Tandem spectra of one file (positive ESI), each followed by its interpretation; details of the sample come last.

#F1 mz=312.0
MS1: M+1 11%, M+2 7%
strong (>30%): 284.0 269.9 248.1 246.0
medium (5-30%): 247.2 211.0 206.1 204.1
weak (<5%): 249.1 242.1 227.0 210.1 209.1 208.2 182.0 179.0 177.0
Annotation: Reads as inorganic or metal-containing ion. A better scan would help confirm this. tR 3.3 min. Collision energy 35.

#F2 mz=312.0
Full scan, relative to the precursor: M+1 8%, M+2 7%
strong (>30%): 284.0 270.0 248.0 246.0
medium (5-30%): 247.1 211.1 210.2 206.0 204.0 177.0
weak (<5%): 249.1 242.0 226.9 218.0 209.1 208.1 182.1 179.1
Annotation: Reads as inorganic or metal-containing ion. A better scan would help confirm this. tR 3.3 min. Collision energy 35.

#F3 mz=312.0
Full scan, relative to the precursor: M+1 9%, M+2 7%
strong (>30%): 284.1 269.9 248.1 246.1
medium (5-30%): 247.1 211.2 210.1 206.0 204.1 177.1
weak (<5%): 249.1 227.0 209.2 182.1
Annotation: Reads as inorganic or metal-containing ion. A better scan would help confirm this. tR 3.4 min. Collision energy 35.

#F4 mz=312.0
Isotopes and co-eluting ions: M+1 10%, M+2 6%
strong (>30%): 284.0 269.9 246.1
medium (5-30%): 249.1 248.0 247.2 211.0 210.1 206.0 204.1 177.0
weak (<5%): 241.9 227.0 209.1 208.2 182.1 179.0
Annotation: Reads as inorganic or metal-containing ion. A better scan would help confirm this. tR 3.4 min. Collision energy 35.

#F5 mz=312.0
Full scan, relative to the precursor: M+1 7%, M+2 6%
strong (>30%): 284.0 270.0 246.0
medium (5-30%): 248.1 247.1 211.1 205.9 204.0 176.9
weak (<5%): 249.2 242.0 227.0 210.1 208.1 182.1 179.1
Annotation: Reads as inorganic or metal-containing ion. A better scan would help confirm this. tR 3.4 min. Collision energy 35.

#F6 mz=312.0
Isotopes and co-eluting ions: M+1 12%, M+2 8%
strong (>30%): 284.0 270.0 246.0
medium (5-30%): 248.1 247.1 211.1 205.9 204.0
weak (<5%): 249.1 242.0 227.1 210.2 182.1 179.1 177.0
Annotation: Reads as inorganic or metal-containing ion. A better scan would help confirm this. tR 3.4 min. Collision energy 35.

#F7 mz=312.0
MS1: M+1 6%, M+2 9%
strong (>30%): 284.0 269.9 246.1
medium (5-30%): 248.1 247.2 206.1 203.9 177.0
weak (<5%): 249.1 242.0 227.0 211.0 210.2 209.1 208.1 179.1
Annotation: Reads as inorganic or metal-containing ion. A better scan would help confirm this. tR 3.5 min. Collision energy 35.

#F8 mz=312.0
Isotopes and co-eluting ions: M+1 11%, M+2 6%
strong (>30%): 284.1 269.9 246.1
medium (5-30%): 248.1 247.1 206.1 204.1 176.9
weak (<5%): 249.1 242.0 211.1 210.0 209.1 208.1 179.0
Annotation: Reads as inorganic or metal-containing ion. A better scan would help confirm this. tR 3.5 min. Collision energy 35.

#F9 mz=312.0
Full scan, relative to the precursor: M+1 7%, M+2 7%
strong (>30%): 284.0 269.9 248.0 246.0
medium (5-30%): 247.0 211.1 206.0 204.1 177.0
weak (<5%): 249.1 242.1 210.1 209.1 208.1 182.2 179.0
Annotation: Reads as inorganic or metal-containing ion. A better scan would help confirm this. tR 3.5 min. Collision energy 35.

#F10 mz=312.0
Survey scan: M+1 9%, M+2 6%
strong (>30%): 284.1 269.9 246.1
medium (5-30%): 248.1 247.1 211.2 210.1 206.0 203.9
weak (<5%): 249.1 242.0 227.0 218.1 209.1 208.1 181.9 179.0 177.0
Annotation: Reads as inorganic or metal-containing ion. A better scan would help confirm this. tR 3.6 min. Collision energy 35.

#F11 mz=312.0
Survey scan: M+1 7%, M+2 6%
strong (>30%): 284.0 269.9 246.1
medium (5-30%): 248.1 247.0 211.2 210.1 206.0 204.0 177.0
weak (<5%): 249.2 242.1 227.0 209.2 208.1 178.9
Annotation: Reads as inorganic or metal-containing ion. A better scan would help confirm this. tR 3.7 min. Collision energy 35.

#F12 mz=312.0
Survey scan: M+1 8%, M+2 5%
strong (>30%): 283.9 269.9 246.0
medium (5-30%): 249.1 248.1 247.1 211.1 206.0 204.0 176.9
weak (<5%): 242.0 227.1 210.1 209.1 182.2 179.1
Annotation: Reads as metal adduct ion. A better scan would help confirm this. tR 3.7 min. Collision energy 35.

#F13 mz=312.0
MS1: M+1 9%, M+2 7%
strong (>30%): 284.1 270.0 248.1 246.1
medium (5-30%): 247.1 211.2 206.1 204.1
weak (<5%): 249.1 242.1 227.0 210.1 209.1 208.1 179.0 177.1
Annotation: Reads as inorganic or metal-containing ion. A better scan would help confirm this. tR 3.7 min. Collision energy 35.

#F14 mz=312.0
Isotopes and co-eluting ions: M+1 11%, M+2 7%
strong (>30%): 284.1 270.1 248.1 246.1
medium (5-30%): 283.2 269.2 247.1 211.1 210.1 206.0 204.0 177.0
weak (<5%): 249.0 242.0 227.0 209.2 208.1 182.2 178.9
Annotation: Reads as inorganic or metal-containing ion. A better scan would help confirm this. tR 3.7 min. Collision energy 35.

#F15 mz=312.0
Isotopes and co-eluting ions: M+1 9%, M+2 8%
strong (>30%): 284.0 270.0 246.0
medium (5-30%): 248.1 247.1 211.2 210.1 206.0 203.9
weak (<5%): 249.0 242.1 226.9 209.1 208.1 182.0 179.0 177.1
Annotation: Reads as inorganic or metal-containing ion. A better scan would help confirm this. tR 3.8 min. Collision energy 35.

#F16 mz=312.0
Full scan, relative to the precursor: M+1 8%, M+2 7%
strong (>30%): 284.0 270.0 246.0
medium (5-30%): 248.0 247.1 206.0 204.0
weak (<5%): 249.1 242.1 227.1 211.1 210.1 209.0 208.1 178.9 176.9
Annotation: Reads as metal adduct ion. A better scan would help confirm this. tR 3.8 min. Collision energy 35.

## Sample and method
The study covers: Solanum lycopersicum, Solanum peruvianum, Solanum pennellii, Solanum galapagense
Instrument: LTQ-FT (Thermo Fisher Scientific)
Sample: cultivar: LA3858; organism: Solanum peruvianum; tissue: fruit
Study: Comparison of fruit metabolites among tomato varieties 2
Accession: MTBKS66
